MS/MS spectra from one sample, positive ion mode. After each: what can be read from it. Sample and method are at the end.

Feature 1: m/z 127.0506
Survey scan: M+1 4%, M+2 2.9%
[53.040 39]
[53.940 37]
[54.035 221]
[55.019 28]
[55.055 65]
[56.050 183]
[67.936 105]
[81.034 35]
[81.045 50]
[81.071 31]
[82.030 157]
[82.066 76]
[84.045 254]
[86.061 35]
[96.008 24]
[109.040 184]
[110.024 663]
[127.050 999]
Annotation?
Losses from the precursor: NH3 to 110.024, H2O to 109.040, HNCO to 84.045, CH3NO to 82.030. Fragments: 110.024 C5H4NO2+, 109.040 C5H5N2O+, 84.045 C4H6NO+, 54.035 C3H4N+. Likely Thymine, Cc1cnc(O)nc1O (C5H6N2O2, [M+H]+). Likely class: Diazines. (p = 0.85). It comes off at 2.7 min. CE 60.
Chance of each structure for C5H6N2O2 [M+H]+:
  Thymine, Cc1cnc(O)nc1O (0.85)
  none of these (0.15)

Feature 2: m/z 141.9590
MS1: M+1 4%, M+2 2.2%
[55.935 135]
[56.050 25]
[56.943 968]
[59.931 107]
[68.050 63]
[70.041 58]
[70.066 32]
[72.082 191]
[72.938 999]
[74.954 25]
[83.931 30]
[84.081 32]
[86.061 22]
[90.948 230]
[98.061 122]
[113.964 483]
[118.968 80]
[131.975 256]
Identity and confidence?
Reads as inorganic or metal-containing ion. (p = 0.80). It comes off at 2.6 min. CE 60.

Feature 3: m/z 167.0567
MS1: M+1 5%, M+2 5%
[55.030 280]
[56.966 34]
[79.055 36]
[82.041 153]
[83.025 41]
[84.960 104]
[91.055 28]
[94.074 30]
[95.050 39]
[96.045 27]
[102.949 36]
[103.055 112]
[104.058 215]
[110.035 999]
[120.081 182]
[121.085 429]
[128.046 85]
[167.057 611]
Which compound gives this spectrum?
Assigned ions: 110.035 C4H4N3O+, 82.041 C3H4N3+, 55.030 C2H3N2+. Likely 1-Methylxanthine, Cn1c(=O)[nH]c2nc[nH]c2c1=O (C6H6N4O2, [M+H]+). Likely class: Imidazopyrimidines. (p = 0.71). It comes off at 2.7 min. CE 60.
Chance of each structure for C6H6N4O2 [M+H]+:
  1-Methylxanthine, Cn1c(=O)[nH]c2nc[nH]c2c1=O (0.71)
  3-imino-5-methylpyrrolo[3,4-c]pyrazole-4,6-diol, Cn1c(O)c2c(c1O)C(=N)N=N2 (0.06)
  none of these (0.23)

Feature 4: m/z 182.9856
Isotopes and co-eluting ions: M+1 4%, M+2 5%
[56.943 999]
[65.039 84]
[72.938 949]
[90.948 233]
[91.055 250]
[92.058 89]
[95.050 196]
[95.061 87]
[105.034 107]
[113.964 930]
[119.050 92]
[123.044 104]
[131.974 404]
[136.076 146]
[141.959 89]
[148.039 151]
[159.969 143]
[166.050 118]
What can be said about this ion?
Reads as inorganic or metal-containing ion. (p = 0.80). It comes off at 2.6 min. CE 60.

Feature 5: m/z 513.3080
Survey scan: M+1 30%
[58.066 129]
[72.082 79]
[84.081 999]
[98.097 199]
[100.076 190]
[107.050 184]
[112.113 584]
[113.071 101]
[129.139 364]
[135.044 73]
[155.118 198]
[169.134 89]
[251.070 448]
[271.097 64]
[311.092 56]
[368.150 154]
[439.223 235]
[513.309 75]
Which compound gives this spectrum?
Small ions: 129.139 C7H17N2+, 112.113 C7H14N+, 84.081 C5H10N+. Possible markers: 84.081 (lysine or pipecolate immonium). No confident formula. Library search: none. It comes off at 2.6 min. CE 60.

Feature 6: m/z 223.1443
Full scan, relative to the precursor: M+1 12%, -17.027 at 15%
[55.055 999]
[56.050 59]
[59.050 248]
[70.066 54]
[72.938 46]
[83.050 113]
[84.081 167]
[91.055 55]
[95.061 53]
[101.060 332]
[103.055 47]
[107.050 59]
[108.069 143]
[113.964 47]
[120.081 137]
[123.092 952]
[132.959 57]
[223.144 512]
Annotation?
Fragment formulas: 123.092 C7H11N2+, 101.060 C5H9O2+, 55.055 C4H7+. Ion formula probably C12H19N2O2+. (p = 0.75). It comes off at 2.7 min. CE 60.

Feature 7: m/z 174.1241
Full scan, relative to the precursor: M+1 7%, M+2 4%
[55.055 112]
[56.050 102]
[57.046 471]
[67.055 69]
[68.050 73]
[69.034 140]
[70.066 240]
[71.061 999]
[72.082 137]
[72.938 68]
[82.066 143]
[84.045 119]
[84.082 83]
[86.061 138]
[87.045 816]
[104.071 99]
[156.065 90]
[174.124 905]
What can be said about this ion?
Fragments: 87.045 C4H7O2+, 71.061 C3H7N2+. C7H16N3O2+; most likely C7H15N3O2 as [M+H]+. No structure assigned. Likely class: Carboxylic acids and derivatives. (p = 0.88). It comes off at 2.6 min. CE 60.
Chance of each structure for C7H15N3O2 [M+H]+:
  CN=C(NC)NCCCC(=O)O (in silico) (0.21)
  none of these (0.79)

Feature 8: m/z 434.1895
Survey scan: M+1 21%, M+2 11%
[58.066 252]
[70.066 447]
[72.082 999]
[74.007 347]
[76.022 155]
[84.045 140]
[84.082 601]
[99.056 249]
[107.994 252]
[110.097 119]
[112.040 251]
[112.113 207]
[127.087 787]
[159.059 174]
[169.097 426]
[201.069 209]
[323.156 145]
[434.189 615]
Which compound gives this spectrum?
Peaks explained: 127.087 C6H11N2O+, 72.082 C4H10N+. Ion formula probably C17H32N5O4S2+. (p = 0.64). It comes off at 2.5 min. CE 60.

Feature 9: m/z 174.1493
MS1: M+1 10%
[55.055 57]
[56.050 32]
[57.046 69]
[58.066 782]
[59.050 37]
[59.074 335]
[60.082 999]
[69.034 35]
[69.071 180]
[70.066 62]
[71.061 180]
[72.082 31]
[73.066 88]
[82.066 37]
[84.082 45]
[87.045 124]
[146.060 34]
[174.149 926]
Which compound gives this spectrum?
Peaks explained: 87.045 C4H7O2+, 73.066 C4H9O+, 70.066 C4H8N+, 69.071 C5H9+, 60.082 C3H10N+, 58.066 C3H8N+. C9H20NO2+; most likely C9H19NO2 as [M+H]+. No structure assigned. Likely class: Carboxylic acids and derivatives. (p = 0.71). It comes off at 2.6 min. CE 60.
Chance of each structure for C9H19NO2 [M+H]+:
  3-methyl-2-(trimethylammonio)pentanoate, CCC(C)C(C(=O)[O-])[N+](C)(C)C (0.17)
  [(1S)-1-carboxy-3-methylbutyl]-trimethylazanium, CC(C)CC(C(=O)[O-])[N+](C)(C)C (0.11)
  none of these (0.72)

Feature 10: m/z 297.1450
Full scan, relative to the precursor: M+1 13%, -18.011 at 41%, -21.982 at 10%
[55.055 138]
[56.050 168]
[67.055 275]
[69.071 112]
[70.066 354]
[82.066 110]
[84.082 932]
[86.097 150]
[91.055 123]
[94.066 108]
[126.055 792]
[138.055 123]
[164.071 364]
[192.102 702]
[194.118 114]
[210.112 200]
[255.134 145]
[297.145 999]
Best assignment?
Losses from the precursor: C8H13NO5 to 94.066. Main product ions: 192.102 C11H14NO2+, 164.071 C9H10NO2+, 126.055 C6H8NO2+, 84.082 C5H10N+. Ion formula probably C14H21N2O5+. Likely class: Carboxylic acids and derivatives. (p = 0.69). It comes off at 2.7 min. CE 60.
Chance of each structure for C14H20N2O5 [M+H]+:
  CC(=O)NC(CCCCn1cc(O)c(=O)cc1C)C(=O)O (in silico) (0.09)
  CC(=O)NC(CCCCn1ccc(=O)c(O)c1C)C(=O)O (in silico) (0.07)
  none of these (0.84)

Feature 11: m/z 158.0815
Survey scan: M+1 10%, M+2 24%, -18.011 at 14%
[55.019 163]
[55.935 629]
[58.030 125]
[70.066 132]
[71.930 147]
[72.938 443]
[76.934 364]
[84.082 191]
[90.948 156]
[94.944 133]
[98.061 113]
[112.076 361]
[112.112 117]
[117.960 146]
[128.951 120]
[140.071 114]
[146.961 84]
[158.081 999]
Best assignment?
Losses from the precursor: H2O to 140.071, CH2O2 to 112.076, C2H4O2 to 98.061, C2H2O3 to 84.082. The ion is C7H12NO3+. This scan alone may not settle the call. Much of the strong signal is not assigned to this ion. It comes off at 2.7 min. CE 60.

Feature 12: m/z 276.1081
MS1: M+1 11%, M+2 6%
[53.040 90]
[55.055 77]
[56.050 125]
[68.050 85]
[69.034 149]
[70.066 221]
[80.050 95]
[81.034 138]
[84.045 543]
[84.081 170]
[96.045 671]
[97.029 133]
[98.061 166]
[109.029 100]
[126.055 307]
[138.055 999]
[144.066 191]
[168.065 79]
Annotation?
Losses from the precursor: C5H8O4 to 144.066, C6H12O6 to 96.045. Assigned ions: 144.066 C6H10NO3+, 138.055 C7H8NO2+, 126.055 C6H8NO2+, 96.045 C5H6NO+, 84.045 C4H6NO+, 70.066 C4H8N+. The ion is C11H18NO7+. Likely class: Organooxygen compounds. (p = 1.00). It comes off at 2.6 min. CE 60.
Chance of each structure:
  N-Acetylmuramic Acid, CC(=O)NC1C(O)OC(CO)C(O)C1OC(C)C(=O)O as [M+H-H2O]+ (0.34)
  CC(O)=NC1C2OCC(O2)C(O)C1OC(C)C(=O)O as [M+H]+ (0.30)
  none of these (0.36)

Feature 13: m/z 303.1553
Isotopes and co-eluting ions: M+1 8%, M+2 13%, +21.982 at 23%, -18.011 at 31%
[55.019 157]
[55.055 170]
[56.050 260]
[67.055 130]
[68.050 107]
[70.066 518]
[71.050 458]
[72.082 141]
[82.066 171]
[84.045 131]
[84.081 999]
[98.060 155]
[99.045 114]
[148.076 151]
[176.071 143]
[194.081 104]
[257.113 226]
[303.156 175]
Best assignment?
Losses from the precursor: C2H6O to 257.113. Small ions: 84.081 C5H10N+, 71.050 C4H7O+, 70.066 C4H8N+. Possible markers: 84.081 (lysine or pipecolate immonium), 70.066 (proline immonium). Formula candidates: C13H23N2O6+ (60% of fragment height). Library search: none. It comes off at 2.5 min. CE 60.

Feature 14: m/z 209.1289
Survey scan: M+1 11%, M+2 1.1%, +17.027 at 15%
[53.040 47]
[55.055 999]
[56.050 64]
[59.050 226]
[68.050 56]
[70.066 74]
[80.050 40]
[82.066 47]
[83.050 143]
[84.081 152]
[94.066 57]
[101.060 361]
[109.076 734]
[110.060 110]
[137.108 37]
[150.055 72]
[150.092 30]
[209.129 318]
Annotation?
Fragment formulas: 109.076 C6H9N2+, 55.055 C4H7+. Ion formula probably C11H17N2O2+. (p = 0.82). It comes off at 2.6 min. CE 60.

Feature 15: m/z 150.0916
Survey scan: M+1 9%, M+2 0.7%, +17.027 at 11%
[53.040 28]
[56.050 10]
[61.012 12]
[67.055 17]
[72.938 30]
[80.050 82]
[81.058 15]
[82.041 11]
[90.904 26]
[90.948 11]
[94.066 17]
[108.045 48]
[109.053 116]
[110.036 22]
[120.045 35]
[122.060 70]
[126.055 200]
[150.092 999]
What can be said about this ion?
Losses from the precursor: C2H4 to 122.060, C3H6 to 108.045. Assigned ions: 122.060 C7H8NO+, 120.045 C7H6NO+, 108.045 C6H6NO+, 80.050 C5H6N+. The ion is C9H12NO+. (p = 0.97). It comes off at 2.6 min. CE 60.

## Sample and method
Sample origin: Rattus norvegicus
Acquired on: Thermo Q Exactive Orbitrap
Treatment: normal saline (CCl4 model control)
Health: CCl4-induced liver fibrosis
Material: feces
Time: 2 weeks
This injection: concentration: 0.90%
Dataset: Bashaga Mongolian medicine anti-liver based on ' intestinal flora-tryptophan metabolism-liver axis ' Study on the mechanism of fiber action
